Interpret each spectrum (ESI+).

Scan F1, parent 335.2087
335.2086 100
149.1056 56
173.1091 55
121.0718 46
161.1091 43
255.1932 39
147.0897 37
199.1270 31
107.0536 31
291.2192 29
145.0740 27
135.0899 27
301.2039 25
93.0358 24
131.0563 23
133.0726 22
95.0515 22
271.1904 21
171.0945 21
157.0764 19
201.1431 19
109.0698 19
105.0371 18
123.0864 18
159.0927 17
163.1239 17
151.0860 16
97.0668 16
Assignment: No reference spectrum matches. No confident formula. Precursor loses CO2 to 291.2192. Low-mass fragments fit 157.0764 C10H9N2+. Eluted at 4.7 min.

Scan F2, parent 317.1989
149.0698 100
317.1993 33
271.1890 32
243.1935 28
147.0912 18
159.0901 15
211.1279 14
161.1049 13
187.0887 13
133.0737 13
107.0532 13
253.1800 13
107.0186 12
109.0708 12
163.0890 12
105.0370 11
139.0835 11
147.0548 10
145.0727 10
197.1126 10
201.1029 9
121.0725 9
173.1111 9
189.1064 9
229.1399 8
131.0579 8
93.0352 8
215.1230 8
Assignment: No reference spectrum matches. No confident formula. Low-mass fragments fit 147.0912 C9H11N2+. Eluted at 5.0 min.

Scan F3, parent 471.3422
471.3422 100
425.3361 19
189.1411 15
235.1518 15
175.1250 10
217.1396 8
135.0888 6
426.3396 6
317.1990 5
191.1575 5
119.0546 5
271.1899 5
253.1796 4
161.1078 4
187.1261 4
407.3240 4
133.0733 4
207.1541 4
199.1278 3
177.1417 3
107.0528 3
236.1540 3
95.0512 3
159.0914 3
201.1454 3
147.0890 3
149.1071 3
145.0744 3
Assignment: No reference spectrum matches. No confident formula. Precursor loses CH2O2 to 425.3361. Low-mass fragments fit 161.1078 C10H13N2+, 159.0914 C10H11N2+, 149.1071 C9H13N2+. Eluted at 5.1 min.

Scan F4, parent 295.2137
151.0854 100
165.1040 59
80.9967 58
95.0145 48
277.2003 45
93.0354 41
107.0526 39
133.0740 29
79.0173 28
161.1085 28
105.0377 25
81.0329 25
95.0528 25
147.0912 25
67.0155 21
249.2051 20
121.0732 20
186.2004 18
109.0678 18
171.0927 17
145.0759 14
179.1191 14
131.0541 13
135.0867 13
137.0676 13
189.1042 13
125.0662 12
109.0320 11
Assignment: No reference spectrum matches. No confident formula. Low-mass fragments fit 145.0759 C9H9N2+, 79.0173 C5H3O+. Eluted at 5.2 min.

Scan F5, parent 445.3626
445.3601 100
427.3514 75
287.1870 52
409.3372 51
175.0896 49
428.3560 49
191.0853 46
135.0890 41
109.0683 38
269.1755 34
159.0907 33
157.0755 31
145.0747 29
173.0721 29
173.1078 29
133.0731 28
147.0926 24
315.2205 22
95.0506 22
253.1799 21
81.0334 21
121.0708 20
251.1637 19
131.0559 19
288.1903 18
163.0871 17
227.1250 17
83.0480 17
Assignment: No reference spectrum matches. No confident formula. Precursor loses H2O to 427.3514. Low-mass fragments fit 173.1078 C11H13N2+, 81.0334 C5H5O+. Eluted at 5.5 min.

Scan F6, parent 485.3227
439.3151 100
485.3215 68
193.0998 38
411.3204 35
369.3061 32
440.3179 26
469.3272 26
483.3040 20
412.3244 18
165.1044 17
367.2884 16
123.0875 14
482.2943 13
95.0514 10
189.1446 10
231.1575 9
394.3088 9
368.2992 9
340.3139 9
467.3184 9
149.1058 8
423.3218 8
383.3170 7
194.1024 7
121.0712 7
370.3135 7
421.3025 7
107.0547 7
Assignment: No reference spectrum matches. No confident formula. Precursor loses C2H2O3 to 411.3204. Eluted at 5.7 min.

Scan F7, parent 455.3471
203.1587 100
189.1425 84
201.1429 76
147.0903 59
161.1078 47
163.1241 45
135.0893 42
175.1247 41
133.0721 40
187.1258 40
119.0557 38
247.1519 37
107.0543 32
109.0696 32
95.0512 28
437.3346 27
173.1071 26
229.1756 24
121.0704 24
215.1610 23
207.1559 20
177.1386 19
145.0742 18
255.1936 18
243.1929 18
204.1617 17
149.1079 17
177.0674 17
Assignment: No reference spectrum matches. No confident formula. Precursor loses H2O to 437.3346. Low-mass fragments fit 173.1071 C11H13N2+, 161.1078 C10H13N2+. Eluted at 5.8 min.

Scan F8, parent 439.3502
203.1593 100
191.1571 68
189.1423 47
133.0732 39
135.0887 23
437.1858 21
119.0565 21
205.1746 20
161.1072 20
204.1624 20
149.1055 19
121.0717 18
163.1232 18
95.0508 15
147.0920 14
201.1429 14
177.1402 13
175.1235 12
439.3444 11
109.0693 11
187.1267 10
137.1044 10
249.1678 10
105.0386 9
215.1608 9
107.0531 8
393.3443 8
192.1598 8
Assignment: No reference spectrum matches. No confident formula. Low-mass fragments fit 163.1232 C10H15N2+, 161.1072 C10H13N2+, 147.0920 C9H11N2+. Eluted at 5.9 min.

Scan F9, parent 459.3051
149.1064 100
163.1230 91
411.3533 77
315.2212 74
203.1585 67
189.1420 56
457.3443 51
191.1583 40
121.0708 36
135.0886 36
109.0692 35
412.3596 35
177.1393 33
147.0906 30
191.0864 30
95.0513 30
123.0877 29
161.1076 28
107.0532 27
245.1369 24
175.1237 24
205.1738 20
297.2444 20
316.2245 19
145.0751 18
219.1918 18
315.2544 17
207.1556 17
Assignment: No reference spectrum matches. No confident formula. Low-mass fragments fit 163.1230 C10H15N2+, 161.1076 C10H13N2+. Eluted at 6.0 min.

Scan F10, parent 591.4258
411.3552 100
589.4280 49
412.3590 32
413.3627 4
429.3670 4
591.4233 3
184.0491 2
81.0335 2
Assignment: Ion formula probably C35H59O7+. This scan alone may not settle the call. Some main peaks are unassigned, so the spectrum may be mixed. Eluted at 6.0 min.

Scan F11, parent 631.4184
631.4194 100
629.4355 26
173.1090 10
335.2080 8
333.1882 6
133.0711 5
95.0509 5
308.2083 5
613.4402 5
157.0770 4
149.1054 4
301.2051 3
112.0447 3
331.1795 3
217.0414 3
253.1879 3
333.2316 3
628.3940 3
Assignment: Ion formula probably C35H60NaO8+. This scan alone may not settle the call. Eluted at 6.2 min.

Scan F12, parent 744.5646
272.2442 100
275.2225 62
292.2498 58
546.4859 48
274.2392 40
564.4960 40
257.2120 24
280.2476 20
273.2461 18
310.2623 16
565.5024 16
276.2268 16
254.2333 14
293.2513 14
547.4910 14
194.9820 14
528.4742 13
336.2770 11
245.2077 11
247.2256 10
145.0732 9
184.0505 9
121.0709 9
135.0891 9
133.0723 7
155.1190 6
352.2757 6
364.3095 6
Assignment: Ion formula probably C41H78NO10+. Eluted at 6.4 min.

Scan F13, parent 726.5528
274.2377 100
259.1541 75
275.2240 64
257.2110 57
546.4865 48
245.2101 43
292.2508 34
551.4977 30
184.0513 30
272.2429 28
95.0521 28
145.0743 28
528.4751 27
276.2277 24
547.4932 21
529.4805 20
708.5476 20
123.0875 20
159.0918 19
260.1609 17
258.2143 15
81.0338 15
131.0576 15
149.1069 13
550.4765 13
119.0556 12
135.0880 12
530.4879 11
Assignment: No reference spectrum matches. No confident formula. Precursor loses C6H12O6 to 546.4865. Low-mass fragments fit 159.0918 C10H11N2+, 149.1069 C9H13N2+, 81.0338 C5H5O+. Eluted at 6.4 min.

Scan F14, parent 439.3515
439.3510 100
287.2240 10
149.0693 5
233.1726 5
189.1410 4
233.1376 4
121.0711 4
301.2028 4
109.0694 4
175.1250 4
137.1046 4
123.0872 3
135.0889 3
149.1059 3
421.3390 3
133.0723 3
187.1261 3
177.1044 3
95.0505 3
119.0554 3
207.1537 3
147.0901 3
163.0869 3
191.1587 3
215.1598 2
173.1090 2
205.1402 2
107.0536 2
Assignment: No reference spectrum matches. No confident formula. Precursor loses H2O to 421.3390. Eluted at 6.7 min.

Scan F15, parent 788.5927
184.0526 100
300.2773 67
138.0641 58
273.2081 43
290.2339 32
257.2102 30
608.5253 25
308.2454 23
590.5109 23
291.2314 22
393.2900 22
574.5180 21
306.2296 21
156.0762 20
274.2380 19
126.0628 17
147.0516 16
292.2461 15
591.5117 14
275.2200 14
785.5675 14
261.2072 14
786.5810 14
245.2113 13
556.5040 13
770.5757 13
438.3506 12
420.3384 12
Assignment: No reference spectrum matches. No confident formula. Eluted at 6.7 min.

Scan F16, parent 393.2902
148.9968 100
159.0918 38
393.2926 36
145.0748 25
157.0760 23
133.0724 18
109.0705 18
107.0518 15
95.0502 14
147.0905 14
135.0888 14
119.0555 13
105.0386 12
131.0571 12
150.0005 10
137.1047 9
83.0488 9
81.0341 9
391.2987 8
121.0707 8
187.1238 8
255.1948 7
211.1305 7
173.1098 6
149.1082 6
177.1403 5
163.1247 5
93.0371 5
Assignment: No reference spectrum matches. No confident formula. Low-mass fragments fit 159.0918 C10H11N2+, 157.0760 C10H9N2+, 83.0488 C5H7O+. Eluted at 6.8 min.

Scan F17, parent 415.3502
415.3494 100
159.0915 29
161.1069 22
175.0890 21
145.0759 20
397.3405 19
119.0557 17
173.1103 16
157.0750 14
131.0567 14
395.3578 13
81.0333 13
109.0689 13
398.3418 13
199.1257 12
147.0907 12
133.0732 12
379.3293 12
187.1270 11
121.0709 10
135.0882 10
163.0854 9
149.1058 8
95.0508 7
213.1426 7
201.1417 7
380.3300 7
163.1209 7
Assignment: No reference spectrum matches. No confident formula. Precursor loses 2 H2O to 379.3293. Low-mass fragments fit 161.1069 C10H13N2+, 159.0915 C10H11N2+, 145.0759 C9H9N2+, 81.0333 C5H5O+. Eluted at 6.8 min.

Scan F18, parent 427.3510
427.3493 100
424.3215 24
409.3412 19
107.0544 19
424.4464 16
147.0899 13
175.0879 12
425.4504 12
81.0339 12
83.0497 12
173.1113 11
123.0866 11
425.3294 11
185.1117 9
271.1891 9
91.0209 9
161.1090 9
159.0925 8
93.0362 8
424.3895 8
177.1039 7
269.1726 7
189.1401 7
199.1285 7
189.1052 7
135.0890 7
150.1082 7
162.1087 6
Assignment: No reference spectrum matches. No confident formula. Low-mass fragments fit 81.0339 C5H5O+. Eluted at 6.9 min.

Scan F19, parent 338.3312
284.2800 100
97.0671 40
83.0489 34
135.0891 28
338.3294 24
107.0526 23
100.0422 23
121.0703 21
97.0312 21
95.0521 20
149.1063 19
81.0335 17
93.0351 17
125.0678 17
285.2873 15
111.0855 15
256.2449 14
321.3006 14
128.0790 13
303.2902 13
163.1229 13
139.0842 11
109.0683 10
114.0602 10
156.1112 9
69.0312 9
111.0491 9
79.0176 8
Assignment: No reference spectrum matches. No confident formula. Low-mass fragments fit 83.0489 C5H7O+, 81.0335 C5H5O+, 79.0176 C5H3O+. Eluted at 6.9 min.

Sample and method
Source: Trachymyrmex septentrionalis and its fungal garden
Acquired on: impact HD
Run details: latitude and longitude as deposited: 34.58 N, 78.45 W; material: fungus garden; extract: dichloromethane:methanol 2:1
Dataset: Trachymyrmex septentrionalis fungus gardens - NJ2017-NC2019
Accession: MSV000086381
